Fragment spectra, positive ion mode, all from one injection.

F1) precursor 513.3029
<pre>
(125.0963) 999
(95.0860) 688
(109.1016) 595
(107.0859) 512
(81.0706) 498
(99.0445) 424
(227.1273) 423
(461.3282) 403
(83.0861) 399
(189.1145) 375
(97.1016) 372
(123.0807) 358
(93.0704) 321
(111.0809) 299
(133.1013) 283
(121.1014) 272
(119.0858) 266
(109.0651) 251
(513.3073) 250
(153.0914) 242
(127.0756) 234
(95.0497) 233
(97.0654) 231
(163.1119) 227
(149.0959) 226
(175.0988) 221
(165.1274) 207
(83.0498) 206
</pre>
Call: Formula candidates: C22H45N2O11+ 0.17; C25H46NaO9+ 0.13; C27H45O9+ 0.13. Fragments with one fitting formula: 163.1119 C11H15O+, 133.1013 C10H13+, 127.0756 C7H11O2+, 121.1014 C9H13+, 119.0858 C9H11+, 111.0809 C7H11O+, 109.1016 C8H13+, 109.0651 C7H9O+, 107.0859 C8H11+, 99.0445 C5H7O2+, 97.1016 C7H13+, 97.0654 C6H9O+, 95.0860 C7H11+, 95.0497 C6H7O+, 93.0704 C7H9+, 83.0861 C6H11+, 83.0498 C5H7O+, 81.0706 C6H9+. tR 4.8 min.

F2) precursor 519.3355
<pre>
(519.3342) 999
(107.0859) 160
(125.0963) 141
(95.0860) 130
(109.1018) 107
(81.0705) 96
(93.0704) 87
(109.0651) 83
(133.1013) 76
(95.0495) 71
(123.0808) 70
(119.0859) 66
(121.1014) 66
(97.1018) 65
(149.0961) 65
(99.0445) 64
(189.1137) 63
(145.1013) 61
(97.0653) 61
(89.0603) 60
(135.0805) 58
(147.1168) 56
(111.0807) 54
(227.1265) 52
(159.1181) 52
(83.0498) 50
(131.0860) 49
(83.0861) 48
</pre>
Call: Fragments with one fitting formula: 147.1168 C11H15+, 145.1013 C11H13+, 135.0805 C9H11O+, 133.1013 C10H13+, 131.0860 C10H11+, 121.1014 C9H13+, 119.0859 C9H11+, 111.0807 C7H11O+, 109.1018 C8H13+, 109.0651 C7H9O+, 107.0859 C8H11+, 99.0445 C5H7O2+, 97.1018 C7H13+, 97.0653 C6H9O+, 95.0860 C7H11+, 95.0495 C6H7O+, 93.0704 C7H9+, 89.0603 C4H9O2+, 83.0861 C6H11+, 83.0498 C5H7O+, 81.0705 C6H9+. tR 4.8 min.

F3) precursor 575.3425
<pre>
(125.0962) 999
(189.1120) 968 <C9H17O4+>
(227.1276) 878 <C12H19O4+>
(97.1016) 624 <C7H13+>
(387.2375) 505 <C20H35O7+>
(369.2269) 396 <C20H33O6+>
(415.2321) 265 <C21H35O8+>
(245.1381) 245 <C12H21O5+>
(171.1014) 237 <C9H15O3+>
(539.3212) 212 <C29H47O9+ (loss of 2 H2O)>
(107.0858) 197 <C8H11+>
(83.0861) 170 <C6H11+>
(153.0910) 167 <C9H13O2+>
(557.3314) 160 <C29H49O10+ (loss of H2O)>
(228.1309) 140
(143.1066) 133 <C8H15O2+>
(388.2409) 124
(397.2218) 121 <C21H33O7+>
(370.2301) 107
(190.1153) 107
(79.0548) 88 <C6H7+>
(126.0996) 87
(135.0804) 86 <C9H11O+>
(540.3246) 83
(81.0705) 80 <C6H9+>
(416.2355) 67
(558.3346) 62
(93.0704) 53 <C7H9+>
</pre>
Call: Best ion formula, uncertain: C29H51O11+. tR 4.8 min.

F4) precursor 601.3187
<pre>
(227.1277) 999 <C12H19O4+>
(125.0963) 605
(189.1121) 521 <C9H17O4+>
(123.0807) 475
(413.2166) 364 <C21H33O8+>
(97.1016) 354 <C7H13+>
(583.3100) 300 <C30H47O11+ (loss of H2O)>
(397.2224) 260 <C21H33O7+>
(153.0910) 251 <C9H13O2+>
(95.0860) 251 <C7H11+>
(107.0859) 219 <C8H11+>
(81.0705) 202 <C6H9+>
(228.1308) 162
(83.0861) 148 <C6H11+>
(141.0909) 139 <C8H13O2+>
(187.0964) 137 <C9H15O4+>
(79.0548) 128 <C6H7+>
(245.1379) 125 <C12H21O5+>
(171.1014) 125 <C9H15O3+>
(584.3146) 119
(109.1016) 119 <C8H13+>
(151.0755) 117 <C9H11O2+>
(395.2062) 117 <C21H31O7+>
(213.1117) 105 <C11H17O4+>
(93.0704) 103 <C7H9+>
(105.0702) 103 <C8H9+>
(414.2194) 100
(135.0806) 97 <C9H11O+>
</pre>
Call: Likely formula C30H48O12 ([M+H]+, ion C30H49O12+). A better scan would help confirm this. tR 4.8 min.

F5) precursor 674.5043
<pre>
(117.0913) 999 <C6H13O2+>
(175.1330) 457 <C9H19O3+>
(227.1272) 354 <C12H19O4+>
(125.0963) 268
(189.1119) 189 <C9H17O4+>
(115.0756) 174 <C6H11O2+>
(107.0859) 172 <C8H11+>
(95.0860) 155 <C7H11+>
(109.1015) 151 <C8H13+>
(233.1741) 129 <C12H25O4+>
(123.0807) 127
(97.1017) 123 <C7H13+>
(81.0705) 120 <C6H9+>
(99.0809) 115 <C6H11O+>
(93.0704) 112 <C7H9+>
(121.1015) 108 <C9H13+>
(89.0602) 97 <C4H9O2+>
(83.0860) 91 <C6H11+>
(119.0858) 86 <C9H11+>
(163.1115) 86 <C11H15O+>
(109.0651) 85 <C7H9O+>
(153.0910) 82 <C9H13O2+>
(95.0495) 82 <C6H7O+>
(97.0652) 82 <C6H9O+>
(149.0961) 82 <C10H13O+>
(111.0807) 81 <C7H11O+>
(135.1172) 80 <C10H15+>
(259.1697) 78 <C17H23O2+>
</pre>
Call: [M+NH4]+ of C33H68O12; best candidate, uncertain: PPG (11), CC(O)COC(C)COC(C)COC(C)COC(C)COC(C)COC(C)COC(C)COC(C)COC(C)COC(C)CO. Likely class: Organooxygen compounds. A better scan would help confirm this. tR 4.8 min.
Candidates for C33H68O12 [M+NH4]+, with the chance of each: 66% PPG (11), CC(O)COC(C)COC(C)COC(C)COC(C)COC(C)COC(C)COC(C)COC(C)COC(C)COC(C)CO | 34% something else

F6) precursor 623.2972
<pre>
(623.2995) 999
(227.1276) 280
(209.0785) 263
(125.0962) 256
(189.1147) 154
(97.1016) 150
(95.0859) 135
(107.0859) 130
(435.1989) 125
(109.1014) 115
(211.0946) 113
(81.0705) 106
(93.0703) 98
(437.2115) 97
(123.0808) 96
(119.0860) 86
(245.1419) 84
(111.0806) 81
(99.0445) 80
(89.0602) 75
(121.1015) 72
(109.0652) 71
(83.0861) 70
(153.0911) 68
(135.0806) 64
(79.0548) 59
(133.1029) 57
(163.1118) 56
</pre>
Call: Fragments with one fitting formula: 135.0806 C9H11O+, 121.1015 C9H13+, 119.0860 C9H11+, 111.0806 C7H11O+, 109.1014 C8H13+, 109.0652 C7H9O+, 107.0859 C8H11+, 99.0445 C5H7O2+, 97.1016 C7H13+, 95.0859 C7H11+, 93.0703 C7H9+, 89.0602 C4H9O2+, 83.0861 C6H11+, 81.0705 C6H9+, 79.0548 C6H7+. tR 4.8 min.

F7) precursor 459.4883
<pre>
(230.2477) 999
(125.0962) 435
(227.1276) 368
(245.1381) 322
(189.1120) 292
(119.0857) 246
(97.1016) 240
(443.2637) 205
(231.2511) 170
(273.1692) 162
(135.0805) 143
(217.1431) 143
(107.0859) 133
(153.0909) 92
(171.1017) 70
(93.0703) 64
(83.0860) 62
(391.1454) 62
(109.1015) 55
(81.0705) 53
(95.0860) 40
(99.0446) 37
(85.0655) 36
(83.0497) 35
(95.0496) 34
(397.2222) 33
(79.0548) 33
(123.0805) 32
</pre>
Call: Best ion formula, uncertain: C28H63N2O2+. A better scan would help confirm this. tR 4.8 min.

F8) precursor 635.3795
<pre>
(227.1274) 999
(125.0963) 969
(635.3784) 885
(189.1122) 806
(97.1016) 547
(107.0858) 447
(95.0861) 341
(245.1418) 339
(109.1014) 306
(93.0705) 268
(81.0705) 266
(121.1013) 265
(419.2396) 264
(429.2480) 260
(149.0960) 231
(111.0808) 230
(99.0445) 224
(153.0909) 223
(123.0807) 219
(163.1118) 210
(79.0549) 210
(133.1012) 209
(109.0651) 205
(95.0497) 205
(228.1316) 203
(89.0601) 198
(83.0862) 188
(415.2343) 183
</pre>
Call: Formula candidates: C35H55O10+ 0.76. Under C35H55O10+: peaks explained: 429.2480 C22H37O8+, 415.2343 C21H35O8+, 227.1274 C12H19O4+, 189.1122 C9H17O4+, 163.1118 C11H15O+, 153.0909 C9H13O2+, 149.0960 C10H13O+, 133.1012 C10H13+, 121.1013 C9H13+, 111.0808 C7H11O+, 109.1014 C8H13+, 109.0651 C7H9O+, 107.0858 C8H11+, 99.0445 C5H7O2+, 97.1016 C7H13+, 95.0861 C7H11+, 95.0497 C6H7O+, 93.0705 C7H9+, 83.0862 C6H11+, 81.0705 C6H9+, 79.0549 C6H7+. tR 4.8 min.

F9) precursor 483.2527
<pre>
(483.2558) 999 <C23H40NaO9+ precursor>
(239.1253) 203 <C11H20NaO4+>
(185.1536) 176 <C11H21O2+>
(125.0964) 120
(295.1510) 116 <C14H24NaO5+>
(157.1223) 106 <C9H17O2+>
(81.0705) 94 <C6H9+>
(99.0446) 94 <C5H7O2+>
(107.0859) 94 <C8H11+>
(95.0860) 83 <C7H11+>
(267.1199) 76 <C12H20NaO5+>
(189.1146) 75
(93.0704) 71 <C7H9+>
(211.0943) 68 <C9H16NaO4+>
(99.0810) 63 <C6H11O+>
(109.1015) 62 <C8H13+>
(97.1017) 60 <C7H13+>
(121.1016) 53 <C9H13+>
(123.0807) 51
(105.0703) 51 <C8H9+>
(133.1012) 51 <C10H13+>
(97.0653) 45 <C6H9O+>
(111.0808) 44 <C7H11O+>
(89.0603) 44 <C4H9O2+>
(119.0859) 44 <C9H11+>
(149.0960) 43 <C10H13O+>
(135.0806) 43 <C9H11O+>
(95.0498) 41 <C6H7O+>
</pre>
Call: Best ion formula, uncertain: C23H40NaO9+. tR 4.9 min.

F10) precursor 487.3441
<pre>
(107.0859) 999 <C8H11+>
(81.0705) 961 <C6H9+>
(109.1016) 943 <C8H13+>
(469.3324) 937 <C30H45O4+ (loss of H2O)>
(95.0860) 921 <C7H11+>
(93.0704) 742 <C7H9+>
(125.0963) 639
(287.1640) 614 <C18H23O3+>
(451.3201) 557 <C30H43O3+ (loss of 2 H2O)>
(119.0858) 496 <C9H11+>
(149.0980) 434
(109.0650) 426 <C7H9O+>
(121.1014) 421 <C9H13+>
(135.0804) 420 <C9H11O+>
(227.1308) 413
(83.0862) 387 <C6H11+>
(135.1169) 382 <C10H15+>
(105.0701) 379 <C8H9+>
(123.0804) 372
(137.1326) 364 <C10H17+>
(133.1027) 360
(111.0806) 359 <C7H11O+>
(147.1169) 359 <C11H15+>
(145.1010) 354 <C11H13+>
(127.1120) 350 <C8H15O+>
(470.3368) 348
(261.1847) 343 <C17H25O2+>
(97.1017) 335 <C7H13+>
</pre>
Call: Best ion formula, uncertain: C30H47O5+. A better scan would help confirm this. tR 4.9 min.

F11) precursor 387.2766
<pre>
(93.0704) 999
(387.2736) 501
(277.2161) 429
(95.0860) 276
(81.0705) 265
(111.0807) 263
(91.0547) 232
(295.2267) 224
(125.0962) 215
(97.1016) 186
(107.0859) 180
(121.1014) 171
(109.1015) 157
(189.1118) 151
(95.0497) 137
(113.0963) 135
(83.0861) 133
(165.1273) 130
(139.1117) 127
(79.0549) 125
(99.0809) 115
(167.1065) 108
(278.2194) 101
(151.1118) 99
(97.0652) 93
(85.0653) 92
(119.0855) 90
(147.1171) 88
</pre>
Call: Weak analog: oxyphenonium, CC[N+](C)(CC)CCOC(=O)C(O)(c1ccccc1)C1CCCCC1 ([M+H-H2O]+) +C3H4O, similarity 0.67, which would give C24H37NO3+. Formula candidates: C22H35N4O2+ 0.34. Fragments with one fitting formula: 147.1171 C11H15+, 121.1014 C9H13+, 119.0855 C9H11+, 113.0963 C7H13O+, 111.0807 C7H11O+, 109.1015 C8H13+, 107.0859 C8H11+, 99.0809 C6H11O+, 97.1016 C7H13+, 97.0652 C6H9O+, 95.0860 C7H11+, 95.0497 C6H7O+, 93.0704 C7H9+, 91.0547 C7H7+, 85.0653 C5H9O+, 83.0861 C6H11+, 81.0705 C6H9+, 79.0549 C6H7+. tR 4.9 min.

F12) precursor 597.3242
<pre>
(597.3265) 999 <C29H50NaO11+ precursor>
(125.0963) 392
(227.1275) 305 <C12H19O4+>
(255.1951) 239 <C15H27O3+>
(107.0858) 238 <C8H11+>
(409.2171) 228
(97.1016) 195 <C7H13+>
(109.1016) 191 <C8H13+>
(189.1146) 185
(95.0860) 173 <C7H11+>
(99.0445) 148 <C5H7O2+>
(93.0704) 141 <C7H9+>
(81.0704) 139 <C6H9+>
(123.0806) 135
(211.0940) 135 <C9H16NaO4+>
(119.0858) 113 <C9H11+>
(95.0496) 112 <C6H7O+>
(185.1534) 109 <C11H21O2+>
(111.0819) 108
(153.0910) 102 <C9H13O2+>
(109.0652) 101 <C7H9O+>
(89.0601) 100 <C4H9O2+>
(121.1014) 98 <C9H13+>
(167.1064) 98 <C10H15O2+>
(135.0805) 97 <C9H11O+>
(149.0961) 94 <C10H13O+>
(163.1115) 94 <C11H15O+>
(145.1012) 88 <C11H13+>
</pre>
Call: Best ion formula, uncertain: C29H50NaO11+. tR 4.9 min.

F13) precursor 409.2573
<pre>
(409.2573) 999 <C23H37O6+ precursor>
(99.0445) 112 <C5H7O2+>
(109.1014) 107 <C8H13+>
(95.0860) 102 <C7H11+>
(107.0859) 94 <C8H11+>
(93.0704) 87 <C7H9+>
(81.0704) 86 <C6H9+>
(125.0961) 83
(121.1016) 76 <C9H13+>
(109.0652) 68 <C7H9O+>
(123.0805) 64
(133.1014) 62 <C10H13+>
(119.0858) 62 <C9H11+>
(135.0821) 54
(127.1117) 53 <C8H15O+>
(145.1011) 50 <C11H13+>
(149.0979) 50
(147.1171) 50 <C11H15+>
(97.0654) 50 <C6H9O+>
(111.0806) 50 <C7H11O+>
(127.0756) 50 <C7H11O2+>
(105.0702) 49 <C8H9+>
(99.0809) 48 <C6H11O+>
(121.0648) 48 <C8H9O+>
(137.0963) 47 <C9H13O+>
(163.1114) 46 <C11H15O+>
(227.1272) 45 <C12H19O4+>
(136.0521) 44 <C8H8O2+•>
</pre>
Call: Best ion formula, uncertain: C23H37O6+. The call may need more than this one scan. tR 4.9 min.

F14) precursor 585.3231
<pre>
(125.0962) 999
(227.1276) 879 <C12H19O4+>
(189.1121) 874 <C9H17O4+>
(97.1016) 675 <C7H13+>
(397.2215) 486 <C21H33O7+>
(153.0910) 459 <C9H13O2+>
(107.0859) 332 <C8H11+>
(585.3265) 237 <C30H49O11+ precursor>
(83.0861) 218 <C6H11+>
(87.0446) 214 <C4H7O2+>
(245.1420) 206
(171.1018) 205 <C9H15O3+>
(109.1016) 190 <C8H13+>
(379.2117) 189 <C21H31O6+>
(567.3153) 178 <C30H47O10+ (loss of H2O)>
(93.0704) 172 <C7H9+>
(81.0704) 167 <C6H9+>
(135.0804) 157 <C9H11O+>
(137.0962) 154 <C9H13O+>
(95.0860) 153 <C7H11+>
(398.2252) 141
(79.0548) 140 <C6H7+>
(119.0858) 119 <C9H11+>
(143.1066) 117 <C8H15O2+>
(99.0445) 116 <C5H7O2+>
(123.0805) 115
(549.3024) 108
(228.1306) 104
</pre>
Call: Best ion formula, uncertain: C30H49O11+. tR 4.9 min.

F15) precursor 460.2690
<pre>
(119.0857) 999 <C9H11+>
(135.0805) 249 <C9H11O+>
(120.0890) 106
(107.0859) 74 <C8H11+>
(125.0962) 53
(415.2108) 48 <C24H31O6+ (loss of C2H7N)>
(227.1273) 44 <C12H19O4+>
(97.1016) 31
(189.1121) 31
(281.1380) 30
(245.1382) 29
(230.2478) 28
(136.0838) 26
(129.0547) 24
(147.0653) 22
(133.0649) 20
</pre>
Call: Best ion formula, uncertain: C26H38NO6+. A better scan would help confirm this. tR 4.9 min.

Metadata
Listed for the study as a whole: Homo sapiens, environmental samples
MS platform: Orbitrap (Q-Exactive)
Preparation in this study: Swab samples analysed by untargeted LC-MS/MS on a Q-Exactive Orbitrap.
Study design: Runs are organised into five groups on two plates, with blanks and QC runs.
Sample: material: swab
Accession: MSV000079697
